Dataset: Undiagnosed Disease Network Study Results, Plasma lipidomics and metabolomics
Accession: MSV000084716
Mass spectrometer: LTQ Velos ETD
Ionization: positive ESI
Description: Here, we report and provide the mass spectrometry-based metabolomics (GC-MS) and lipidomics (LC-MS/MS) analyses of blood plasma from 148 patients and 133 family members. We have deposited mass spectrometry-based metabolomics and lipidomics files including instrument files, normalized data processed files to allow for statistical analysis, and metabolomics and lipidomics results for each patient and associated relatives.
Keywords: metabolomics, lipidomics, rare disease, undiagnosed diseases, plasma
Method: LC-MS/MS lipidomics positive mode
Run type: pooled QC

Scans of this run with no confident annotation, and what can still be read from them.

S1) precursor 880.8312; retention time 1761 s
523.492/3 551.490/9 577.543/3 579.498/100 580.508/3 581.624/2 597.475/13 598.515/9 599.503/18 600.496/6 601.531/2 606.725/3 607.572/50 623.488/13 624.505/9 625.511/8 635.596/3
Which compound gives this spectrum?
The ion is C55H110NO6+. Some main peaks are unassigned, so the spectrum may be mixed.

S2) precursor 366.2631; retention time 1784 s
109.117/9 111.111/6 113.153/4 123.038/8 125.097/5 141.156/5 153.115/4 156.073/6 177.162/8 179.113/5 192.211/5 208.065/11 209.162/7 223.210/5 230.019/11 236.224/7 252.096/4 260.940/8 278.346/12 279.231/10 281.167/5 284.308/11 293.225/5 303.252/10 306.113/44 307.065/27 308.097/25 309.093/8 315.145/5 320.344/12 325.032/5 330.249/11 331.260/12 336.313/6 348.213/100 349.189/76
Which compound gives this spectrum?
Fragments: 279.231 C18H31O2+, 125.097 C8H13O+. Tentative composition C21H36NO4+. Some main peaks are unassigned, so the spectrum may be mixed.

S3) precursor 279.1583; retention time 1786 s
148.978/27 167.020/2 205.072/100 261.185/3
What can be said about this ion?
The ion is C16H23O4+. A better scan would help confirm this. Some main peaks are unassigned, so the spectrum may be mixed.
